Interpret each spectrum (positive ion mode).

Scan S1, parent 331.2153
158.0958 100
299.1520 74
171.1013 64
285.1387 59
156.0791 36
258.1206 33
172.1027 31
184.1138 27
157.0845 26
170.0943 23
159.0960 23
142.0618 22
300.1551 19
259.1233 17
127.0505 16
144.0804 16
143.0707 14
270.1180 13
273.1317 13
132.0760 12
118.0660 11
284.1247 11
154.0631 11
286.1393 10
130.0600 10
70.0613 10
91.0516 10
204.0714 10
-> Best ion formula, uncertain: C23H27N2+. This scan alone may not settle the call. Much of the strong signal is not assigned to this ion. It comes off at 107 s.

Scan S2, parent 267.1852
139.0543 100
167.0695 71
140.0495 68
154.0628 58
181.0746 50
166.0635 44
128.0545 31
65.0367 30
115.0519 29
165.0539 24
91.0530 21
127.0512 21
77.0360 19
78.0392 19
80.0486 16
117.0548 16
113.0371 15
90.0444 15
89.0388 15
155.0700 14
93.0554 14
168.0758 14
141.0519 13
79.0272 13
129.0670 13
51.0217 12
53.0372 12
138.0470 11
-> Reads as calcium adduct ion (CaC14H29NO+). Estimated probability 0.55. It comes off at 108 s.

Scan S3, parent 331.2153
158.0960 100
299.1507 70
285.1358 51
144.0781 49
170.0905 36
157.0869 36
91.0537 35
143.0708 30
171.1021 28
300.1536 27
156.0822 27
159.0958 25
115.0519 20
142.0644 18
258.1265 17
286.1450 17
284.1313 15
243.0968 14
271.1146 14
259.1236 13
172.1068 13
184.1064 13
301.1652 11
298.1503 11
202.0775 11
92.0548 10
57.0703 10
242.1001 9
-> [M]+ of C23H27N2; best candidate, uncertain: CN1C(=CC2=[N+](C)c3ccccc3C2(C)C)C(C)(C)c2ccccc21. Much of the strong signal is not assigned to this ion. It comes off at 108 s.

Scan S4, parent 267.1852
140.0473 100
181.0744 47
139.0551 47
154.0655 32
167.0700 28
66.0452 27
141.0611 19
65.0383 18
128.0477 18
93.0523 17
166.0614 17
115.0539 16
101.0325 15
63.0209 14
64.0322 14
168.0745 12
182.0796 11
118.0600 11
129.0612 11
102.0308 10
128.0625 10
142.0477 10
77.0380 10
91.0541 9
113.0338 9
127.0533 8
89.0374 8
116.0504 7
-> Reads as calcium adduct ion (CaC14H29NO+). Estimated probability 0.55. It comes off at 108 s.

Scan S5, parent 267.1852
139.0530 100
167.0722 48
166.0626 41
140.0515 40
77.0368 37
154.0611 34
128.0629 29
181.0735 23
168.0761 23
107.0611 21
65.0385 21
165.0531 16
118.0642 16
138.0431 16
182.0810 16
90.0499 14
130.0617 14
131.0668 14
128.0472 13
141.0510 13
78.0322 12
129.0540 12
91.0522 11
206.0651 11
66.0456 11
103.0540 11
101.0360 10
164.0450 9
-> The ion is C18H23N2+. This scan alone may not settle the call. Much of the strong signal is not assigned to this ion. It comes off at 109 s.

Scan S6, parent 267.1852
140.0483 100 C10H6N+
77.0380 81 C6H5+
139.0542 63 C11H7+
167.0714 63
166.0616 62
181.0740 43 C12H9N2+ loss of C6H14
154.0636 43 C11H8N+
168.0782 39
182.0774 30
89.0387 26 C7H5+
78.0327 25 C5H4N+
128.0563 23
114.0426 22
113.0346 22
63.0195 20
127.0538 15 C10H7+
130.0595 15
117.0548 15
164.0466 14
53.0348 14
169.0887 13
118.0633 13 C8H8N+
55.0173 13
129.0624 11
115.0523 11 C9H7+
119.0650 11
80.0462 11
101.0346 10
-> The ion is C18H23N2+. This scan alone may not settle the call. Estimated probability 0.97. It comes off at 109 s.

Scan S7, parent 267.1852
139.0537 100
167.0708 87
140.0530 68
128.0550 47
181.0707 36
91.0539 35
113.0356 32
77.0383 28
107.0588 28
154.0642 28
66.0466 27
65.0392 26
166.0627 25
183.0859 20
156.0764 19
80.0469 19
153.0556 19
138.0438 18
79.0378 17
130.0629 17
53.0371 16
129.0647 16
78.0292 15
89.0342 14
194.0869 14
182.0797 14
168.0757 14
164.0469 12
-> Best ion formula, uncertain: C18H23N2+. This scan alone may not settle the call. Much of the strong signal is not assigned to this ion. It comes off at 109 s.

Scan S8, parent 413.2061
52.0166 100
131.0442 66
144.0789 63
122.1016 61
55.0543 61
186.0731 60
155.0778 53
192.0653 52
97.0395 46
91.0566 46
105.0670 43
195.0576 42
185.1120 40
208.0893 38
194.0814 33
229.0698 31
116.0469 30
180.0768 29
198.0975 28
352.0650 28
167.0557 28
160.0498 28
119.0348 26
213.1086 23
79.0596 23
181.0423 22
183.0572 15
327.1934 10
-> By mass alone: 97.0395 C4H5N2O+, 55.0543 C4H7+, 52.0166 C3H2N+. It comes off at 109 s.

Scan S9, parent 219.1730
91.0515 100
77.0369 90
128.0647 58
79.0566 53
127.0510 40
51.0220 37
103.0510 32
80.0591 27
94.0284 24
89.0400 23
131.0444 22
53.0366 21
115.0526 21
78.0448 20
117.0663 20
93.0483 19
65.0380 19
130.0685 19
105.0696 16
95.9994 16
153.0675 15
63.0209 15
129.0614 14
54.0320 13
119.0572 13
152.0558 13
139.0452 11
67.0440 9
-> Best ion formula, uncertain: C15H23O+. Much of the strong signal is not assigned to this ion. It comes off at 110 s.

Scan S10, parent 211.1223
77.0380 100 C6H5+
65.0369 72 C5H5+
51.0232 67 C4H3+
91.0537 51 C7H7+
139.0519 41
140.0537 28
63.0196 27
167.0727 26
166.0649 24 C12H8N+ loss of C2H7N
89.0365 21
66.0441 17
79.0525 16 C6H7+
115.0527 16 C9H7+ loss of C5H8N2
90.0407 14
127.0501 13
78.0417 13
114.0529 12
75.0235 12
117.0580 11
52.0304 10
153.0591 10
102.0430 9
113.0352 9
152.0543 8
168.0840 8
87.0194 8
126.0389 8
169.0760 8
-> Likely formula C14H14N2 ([M+H]+, ion C14H15N2+). Estimated probability 0.87. It comes off at 112 s.
Ranked candidates for C14H14N2 [M+H]+: N,N-diphenylaziridin-1-amine, c1ccc(N(c2ccccc2)N2CC2)cc1 (7%); 2-ethenyl-1,1-diphenylhydrazine, C=CNN(c1ccccc1)c1ccccc1 (5%); something else (88%)

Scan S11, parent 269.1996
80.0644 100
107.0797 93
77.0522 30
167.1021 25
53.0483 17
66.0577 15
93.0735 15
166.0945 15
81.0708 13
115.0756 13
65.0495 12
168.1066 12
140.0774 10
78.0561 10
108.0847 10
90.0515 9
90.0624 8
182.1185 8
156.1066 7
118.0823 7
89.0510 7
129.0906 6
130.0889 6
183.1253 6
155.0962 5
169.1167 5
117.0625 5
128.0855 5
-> The ion is C18H25N2+. This scan alone may not settle the call. Much of the strong signal is not assigned to this ion. It comes off at 113 s.

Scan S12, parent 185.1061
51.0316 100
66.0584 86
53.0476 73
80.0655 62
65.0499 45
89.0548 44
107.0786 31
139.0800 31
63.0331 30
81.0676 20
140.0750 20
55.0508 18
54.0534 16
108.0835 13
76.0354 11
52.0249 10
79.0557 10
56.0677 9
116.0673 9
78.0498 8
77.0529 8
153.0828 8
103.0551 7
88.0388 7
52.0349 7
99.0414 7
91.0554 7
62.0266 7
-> The ion is C12H13N2+. This scan alone may not settle the call. Much of the strong signal is not assigned to this ion. It comes off at 113 s.

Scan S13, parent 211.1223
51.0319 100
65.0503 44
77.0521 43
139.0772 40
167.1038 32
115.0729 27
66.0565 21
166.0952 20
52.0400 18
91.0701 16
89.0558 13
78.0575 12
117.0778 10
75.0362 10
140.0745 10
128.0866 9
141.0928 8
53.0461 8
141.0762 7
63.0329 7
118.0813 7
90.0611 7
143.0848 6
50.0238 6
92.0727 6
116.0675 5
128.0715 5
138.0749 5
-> The ion is C14H15N2+. This scan alone may not settle the call. Much of the strong signal is not assigned to this ion. It comes off at 113 s.

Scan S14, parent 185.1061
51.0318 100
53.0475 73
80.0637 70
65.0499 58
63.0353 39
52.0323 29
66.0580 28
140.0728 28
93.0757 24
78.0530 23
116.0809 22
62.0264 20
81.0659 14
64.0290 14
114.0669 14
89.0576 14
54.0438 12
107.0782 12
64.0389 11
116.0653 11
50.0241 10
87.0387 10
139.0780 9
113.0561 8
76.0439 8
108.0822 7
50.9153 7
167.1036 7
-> The ion is C12H13N2+. This scan alone may not settle the call. Much of the strong signal is not assigned to this ion. It comes off at 113 s.

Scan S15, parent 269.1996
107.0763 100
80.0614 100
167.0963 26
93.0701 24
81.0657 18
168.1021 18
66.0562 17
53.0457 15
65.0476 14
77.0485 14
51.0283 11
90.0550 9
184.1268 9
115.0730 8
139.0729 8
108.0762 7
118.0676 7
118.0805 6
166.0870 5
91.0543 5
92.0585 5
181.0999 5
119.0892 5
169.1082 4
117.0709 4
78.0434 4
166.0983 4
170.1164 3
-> Best ion formula, uncertain: C18H25N2+. This scan alone may not settle the call. Much of the strong signal is not assigned to this ion. It comes off at 113 s.

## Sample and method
Species: Antarctic bacteria
Instrument: Agilent QTOF
Medium: M2
Treatment: sodium nitroprusside (SNP)
Project: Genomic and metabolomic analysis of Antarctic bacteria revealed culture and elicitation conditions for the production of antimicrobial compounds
